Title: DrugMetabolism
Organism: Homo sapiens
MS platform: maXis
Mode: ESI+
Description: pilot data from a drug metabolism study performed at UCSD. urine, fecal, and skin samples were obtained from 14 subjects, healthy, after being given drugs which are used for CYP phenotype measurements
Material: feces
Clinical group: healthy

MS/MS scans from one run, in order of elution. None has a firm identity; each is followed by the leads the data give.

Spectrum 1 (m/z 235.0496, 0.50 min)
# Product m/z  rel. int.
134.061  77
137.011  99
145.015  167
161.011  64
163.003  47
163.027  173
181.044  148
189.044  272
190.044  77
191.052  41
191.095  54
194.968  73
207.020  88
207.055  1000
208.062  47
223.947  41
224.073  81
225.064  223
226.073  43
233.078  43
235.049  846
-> Reads as metal adduct ion. (p = 0.86)

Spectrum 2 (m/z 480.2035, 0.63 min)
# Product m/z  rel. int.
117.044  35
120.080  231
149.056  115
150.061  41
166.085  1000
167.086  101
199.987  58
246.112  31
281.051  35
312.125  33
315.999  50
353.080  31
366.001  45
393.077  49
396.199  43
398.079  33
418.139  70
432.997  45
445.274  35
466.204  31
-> No confident formula. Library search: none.

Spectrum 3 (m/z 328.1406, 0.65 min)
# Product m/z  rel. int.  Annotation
120.078  31
145.045  30
149.056  30
166.082  213
182.046  30
214.061  37
223.049  35
234.990  36
246.110  48  C14H16NO3+ loss of CH6O4
264.125  96  C14H18NO4+ loss of CH2O2 + H2O
271.064  37
282.128  43
292.121  125
293.127  85
310.129  1000  C15H20NO6+ loss of H2O
311.132  157
312.138  39
328.142  122
-> Tentative composition C15H22NO7+. (p = 0.54)

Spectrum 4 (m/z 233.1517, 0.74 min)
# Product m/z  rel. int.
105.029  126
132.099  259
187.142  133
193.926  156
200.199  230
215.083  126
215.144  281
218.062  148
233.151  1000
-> Tentative composition C10H21N2O4+. This scan alone may not settle the call.

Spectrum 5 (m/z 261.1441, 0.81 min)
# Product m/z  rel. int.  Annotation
84.041  64
86.092  172
101.069  88  C4H9N2O+
102.049  98
125.090  84
130.066  141  C9H8N+
132.105  125
133.061  64  C4H9N2O3+
133.104  111
148.039  77  C8H6NO2+
155.008  74
197.127  697  C10H17N2O2+ loss of CH2O2 + H2O
199.073  67
199.125  54
215.139  64  C10H19N2O3+ loss of CH2O2
224.058  71
228.029  81
242.067  67
242.150  397
243.134  1000  C11H19N2O4+ loss of H2O
244.140  465
245.156  108
-> [M+H]+ of C11H20N2O5; a weak lead is gamma-Glutamylleucine, CC(C)CC(NC(=O)CCC(N)C(=O)O)C(=O)O or something close to it. This scan alone may not settle the call. (p = 0.69).
Ranked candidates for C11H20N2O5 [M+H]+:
  gamma-Glutamylleucine, CC(C)CC(NC(=O)CCC(N)C(=O)O)C(=O)O, p=28%
  other, p=72%

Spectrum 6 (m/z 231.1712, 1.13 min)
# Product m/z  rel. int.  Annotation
86.094  1000  C5H12N+
87.098  66
106.035  62
136.931  85
152.924  82
160.992  102
163.018  69
163.076  59
185.167  102
189.929  52
209.064  102
216.025  52
231.170  620  C11H23N2O3+ (precursor)
-> Ion C11H23N2O3+, likely [M+H]+ of C11H22N2O3; structure open. Class: Carboxylic acids and derivatives. (p = 0.77).
Ranked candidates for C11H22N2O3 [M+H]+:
  Leucylvaline, CC(C)CC(N)C(=O)NC(C(=O)O)C(C)C, p=11%
  H-Ile-Val-OH, CCC(C)C(N)C(=O)NC(C(=O)O)C(C)C, p=6%
  other, p=83%

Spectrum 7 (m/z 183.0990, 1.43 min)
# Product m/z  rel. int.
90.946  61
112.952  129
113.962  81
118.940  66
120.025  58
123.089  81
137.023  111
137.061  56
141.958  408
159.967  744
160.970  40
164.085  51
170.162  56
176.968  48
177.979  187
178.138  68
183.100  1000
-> Reads as inorganic or metal-containing ion. (p = 0.80)

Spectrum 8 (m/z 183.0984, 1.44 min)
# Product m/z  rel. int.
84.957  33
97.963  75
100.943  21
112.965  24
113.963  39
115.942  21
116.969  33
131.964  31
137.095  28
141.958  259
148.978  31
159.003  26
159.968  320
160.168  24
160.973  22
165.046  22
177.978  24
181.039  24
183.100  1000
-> Reads as inorganic or metal-containing ion. This scan alone may not settle the call. (p = 0.78)

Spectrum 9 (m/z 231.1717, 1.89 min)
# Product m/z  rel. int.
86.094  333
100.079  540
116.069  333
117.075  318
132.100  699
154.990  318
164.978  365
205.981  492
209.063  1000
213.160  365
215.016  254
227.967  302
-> Tentative composition C11H23N2O3+. This scan alone may not settle the call.

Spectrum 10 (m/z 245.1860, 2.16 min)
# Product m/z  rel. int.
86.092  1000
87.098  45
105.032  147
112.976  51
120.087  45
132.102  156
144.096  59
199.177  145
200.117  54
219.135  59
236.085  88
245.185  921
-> Composition C12H25N2O3+; not identified further. This scan alone may not settle the call.

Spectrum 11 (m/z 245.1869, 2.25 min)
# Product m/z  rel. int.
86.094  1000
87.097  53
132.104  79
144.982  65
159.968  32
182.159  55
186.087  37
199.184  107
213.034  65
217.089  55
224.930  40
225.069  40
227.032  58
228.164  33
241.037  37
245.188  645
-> Composition C12H25N2O3+; not identified further. This scan alone may not settle the call. Much of the strong signal is not assigned to this ion.

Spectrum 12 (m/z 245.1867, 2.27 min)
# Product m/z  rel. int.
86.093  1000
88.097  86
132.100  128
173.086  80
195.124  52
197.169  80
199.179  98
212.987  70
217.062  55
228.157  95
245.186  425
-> Composition C12H25N2O3+; not identified further. This scan alone may not settle the call. Much of the strong signal is not assigned to this ion.

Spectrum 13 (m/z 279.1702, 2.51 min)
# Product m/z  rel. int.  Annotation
86.092  137
120.079  1000  C8H10N+
121.080  123
134.105  38
201.118  50
203.912  46
210.986  38
230.116  32
233.052  35
233.154  35
234.149  30
257.024  40
266.995  49
279.170  309  C15H23N2O3+ (precursor)
-> [M+H]+ of C15H22N2O3; a weak lead is H-Ile-Phe, CCC(C)C(N)C(=O)NC(Cc1ccccc1)C(=O)O or something close to it. Class: Carboxylic acids and derivatives. This scan alone may not settle the call. (p = 0.69).
Ranked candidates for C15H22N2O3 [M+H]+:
  H-Ile-Phe, CCC(C)C(N)C(=O)NC(Cc1ccccc1)C(=O)O, p=26%
  H-Leu-Phe-OH, CC(C)CC(N)C(=O)NC(Cc1ccccc1)C(=O)O, p=16%
  other, p=58%

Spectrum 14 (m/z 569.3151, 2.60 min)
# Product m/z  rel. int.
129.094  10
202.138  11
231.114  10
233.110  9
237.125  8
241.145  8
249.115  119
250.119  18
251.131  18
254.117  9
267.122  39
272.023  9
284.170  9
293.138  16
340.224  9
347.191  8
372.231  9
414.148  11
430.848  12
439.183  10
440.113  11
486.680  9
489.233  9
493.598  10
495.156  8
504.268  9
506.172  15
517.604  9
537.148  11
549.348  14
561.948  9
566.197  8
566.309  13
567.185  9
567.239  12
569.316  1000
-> Composition C24H50NaO13+; not identified further. Another ion of the same compound would help confirm this.

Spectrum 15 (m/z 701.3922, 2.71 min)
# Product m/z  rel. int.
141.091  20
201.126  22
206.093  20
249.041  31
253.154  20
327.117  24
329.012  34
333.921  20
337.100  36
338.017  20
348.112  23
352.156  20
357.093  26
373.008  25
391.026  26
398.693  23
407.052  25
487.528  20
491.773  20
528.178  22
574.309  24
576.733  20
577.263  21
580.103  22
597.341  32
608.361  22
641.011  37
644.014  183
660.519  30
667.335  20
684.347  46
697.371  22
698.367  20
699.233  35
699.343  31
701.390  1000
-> Tentative composition C30H62NaO16+. Another ion of the same compound would help confirm this.

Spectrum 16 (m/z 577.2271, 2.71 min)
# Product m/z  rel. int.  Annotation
144.083  45
151.038  81  C8H7O3+
170.057  61
177.048  85
205.047  58
208.043  45
233.081  45  C13H13O4+
240.124  61
260.121  61
265.138  81  C13H22NaO4+
267.157  263
267.182  70  C12H27O6+
293.117  52
307.114  67
329.132  65  C17H22NaO5+
333.702  63
337.112  377
338.101  88
365.027  81
365.144  101
397.181  76
406.922  54
413.164  63
422.156  47
434.957  52
483.153  49
486.993  45
497.257  45
503.023  72
510.693  54
532.570  52
536.898  54
539.056  45
561.089  47
566.307  56
577.228  1000  C27H38NaO12+ (precursor)
-> Ion C27H38NaO12+, likely [M+Na]+ of C27H38O12; structure open. Another ion of the same compound would help confirm this. (p = 0.84)
